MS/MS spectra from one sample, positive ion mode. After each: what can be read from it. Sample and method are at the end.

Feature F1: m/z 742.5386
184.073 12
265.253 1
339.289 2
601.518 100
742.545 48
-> Best ion formula, uncertain: C41H77NO8P+. Class: Glycerophospholipids. It comes off at 394 s.
Annotated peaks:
184.073 C5H15NO4P+
601.518 C39H69O4+
742.545 precursor

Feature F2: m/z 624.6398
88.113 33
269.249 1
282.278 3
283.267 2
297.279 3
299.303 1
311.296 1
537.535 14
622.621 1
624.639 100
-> Low-mass fragments fit 88.113 C5H14N+. Ranked ion formulas (unconfirmed): C39H82N3O2+ (score 0.22, explains 81%). It comes off at 430 s.

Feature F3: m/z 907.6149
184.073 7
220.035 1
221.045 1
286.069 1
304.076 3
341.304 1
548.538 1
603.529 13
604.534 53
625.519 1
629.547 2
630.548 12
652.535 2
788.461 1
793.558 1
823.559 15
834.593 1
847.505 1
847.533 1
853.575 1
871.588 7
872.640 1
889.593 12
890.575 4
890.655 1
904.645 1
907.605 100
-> Best ion formula, uncertain: C47H89NO13P+. The selected precursor is its M+1 isotope peak. It comes off at 390 s.

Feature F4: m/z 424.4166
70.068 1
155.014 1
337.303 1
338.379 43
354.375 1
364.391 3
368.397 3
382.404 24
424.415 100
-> Best ion formula, uncertain: C27H54NO2+. It comes off at 431 s.
Annotated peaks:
338.379 C23H48N+ (loss of C4H6O2)
364.391 C25H50N+ (loss of C2H4O2)
382.404 C25H52NO+ (loss of C2H2O)
424.415 precursor

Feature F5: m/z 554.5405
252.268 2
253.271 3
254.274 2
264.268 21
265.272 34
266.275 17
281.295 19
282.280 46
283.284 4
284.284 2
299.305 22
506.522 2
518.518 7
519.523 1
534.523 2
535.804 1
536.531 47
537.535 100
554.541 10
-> Best ion formula, uncertain: C35H70NO3+. The selected precursor is its M+2 isotope peak. It comes off at 430 s.

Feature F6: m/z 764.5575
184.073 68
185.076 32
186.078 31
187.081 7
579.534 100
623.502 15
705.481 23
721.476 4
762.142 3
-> Best ion formula, uncertain: C42H80NNaO7P+. Class: Glycerophospholipids. It comes off at 400 s.
Annotated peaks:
705.481 C39H71NaO7P+ (loss of C3H9N)

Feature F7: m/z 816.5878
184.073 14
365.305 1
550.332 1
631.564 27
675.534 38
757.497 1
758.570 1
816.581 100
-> Probably PC O-38:5, C46H84NO7P, as [M+Na]+. A better scan would help confirm this. It comes off at 395 s.

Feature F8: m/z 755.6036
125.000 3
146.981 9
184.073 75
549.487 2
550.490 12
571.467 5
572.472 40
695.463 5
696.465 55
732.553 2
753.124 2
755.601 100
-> Likely formula C43H83N2O6P ([M+H]+, ion C43H84N2O6P+). It comes off at 371 s.

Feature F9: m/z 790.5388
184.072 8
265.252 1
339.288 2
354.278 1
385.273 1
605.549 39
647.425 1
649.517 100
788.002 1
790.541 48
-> Best ion formula, uncertain: C45H77NO8P+. Class: Glycerophospholipids. It comes off at 384 s.
Annotated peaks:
184.072 C5H15NO4P+
605.549 C39H73O4+
649.517 C43H69O4+
790.541 precursor

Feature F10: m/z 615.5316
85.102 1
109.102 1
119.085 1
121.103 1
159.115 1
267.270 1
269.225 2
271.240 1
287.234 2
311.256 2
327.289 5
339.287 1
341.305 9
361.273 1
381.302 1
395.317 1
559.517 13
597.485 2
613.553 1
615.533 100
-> Ranked ion formulas (unconfirmed): C35H71N2O6+ (score 0.48, explains 68%). It comes off at 428 s.

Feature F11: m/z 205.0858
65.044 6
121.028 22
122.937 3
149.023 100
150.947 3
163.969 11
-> [M+H-H2O]+ of C12H14O4; probably Monobutyl phthalate, CCCCOC(=O)c1ccccc1C(=O)O or a near isomer. Class: Benzene and substituted derivatives. It comes off at 424 s.
Structure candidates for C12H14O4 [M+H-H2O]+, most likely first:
Monobutyl phthalate, CCCCOC(=O)c1ccccc1C(=O)O 0.39
not listed 0.61
Annotated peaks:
121.028 C7H5O2+ (loss of C5H8O)
149.023 C8H5O3+ (loss of C4H8)

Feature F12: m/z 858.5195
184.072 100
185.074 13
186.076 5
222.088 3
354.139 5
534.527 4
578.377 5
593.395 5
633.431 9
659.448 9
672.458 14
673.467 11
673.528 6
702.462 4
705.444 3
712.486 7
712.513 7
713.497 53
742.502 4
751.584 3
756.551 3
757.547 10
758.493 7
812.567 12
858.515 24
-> Best ion formula, uncertain: C46H78NNaO10P+. A better scan would help confirm this. It comes off at 365 s.
Annotated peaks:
184.072 C10H11NNaO+
858.515 precursor

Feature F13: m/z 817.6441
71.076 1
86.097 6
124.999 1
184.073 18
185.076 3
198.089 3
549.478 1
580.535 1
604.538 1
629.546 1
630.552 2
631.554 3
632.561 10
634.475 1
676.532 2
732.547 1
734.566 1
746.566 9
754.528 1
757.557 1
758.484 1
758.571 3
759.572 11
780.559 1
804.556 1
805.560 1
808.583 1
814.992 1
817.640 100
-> Best ion formula, uncertain: C45H90N2O8P+. It comes off at 373 s.
Annotated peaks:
86.097 C5H12N+
184.073 C5H15NO4P+
198.089 C6H17NO4P+
631.554 C36H76N2O4P+
632.561 C40H74NO4+
634.475 C34H69NO7P+
746.566 C41H81NO8P+ (loss of C4H9N)
758.571 C42H81NO8P+ (loss of C3H9N)
817.640 precursor

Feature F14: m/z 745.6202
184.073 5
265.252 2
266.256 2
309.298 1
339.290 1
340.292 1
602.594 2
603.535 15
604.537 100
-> Best ion formula, uncertain: C42H86N2O6P+. It comes off at 415 s.

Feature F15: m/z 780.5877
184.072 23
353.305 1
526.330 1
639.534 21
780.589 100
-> Best ion formula, uncertain: C45H83NO7P+. It comes off at 409 s.
Annotated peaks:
184.072 C5H15NO4P+
353.305 C22H41O3+
780.589 precursor

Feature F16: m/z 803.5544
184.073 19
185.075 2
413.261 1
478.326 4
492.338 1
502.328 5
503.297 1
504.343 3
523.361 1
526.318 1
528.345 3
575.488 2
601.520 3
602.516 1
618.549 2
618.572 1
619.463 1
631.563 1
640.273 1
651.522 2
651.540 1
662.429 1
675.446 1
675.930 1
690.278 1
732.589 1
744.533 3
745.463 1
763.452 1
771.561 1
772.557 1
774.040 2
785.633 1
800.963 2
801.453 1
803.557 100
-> Probably PC 34:4;O2, C42H76NO10P, as [M+NH4]+. It comes off at 395 s.
Annotated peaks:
184.073 C5H15NO4P+
478.326 C24H49NO6P+
502.328 C26H49NO6P+
504.343 C26H51NO6P+
528.345 C28H51NO6P+
803.557 precursor

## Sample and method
Organism: Homo sapiens
Genotype: GCKR wild type overexpression
Medium: delipidated serum DMEM
Material: cells
Time: 24 h
Method: QTOF positive mode
Dose: 200 uM
Treatment: oleic acid
Strain: Huh7 Lok cell line
Project: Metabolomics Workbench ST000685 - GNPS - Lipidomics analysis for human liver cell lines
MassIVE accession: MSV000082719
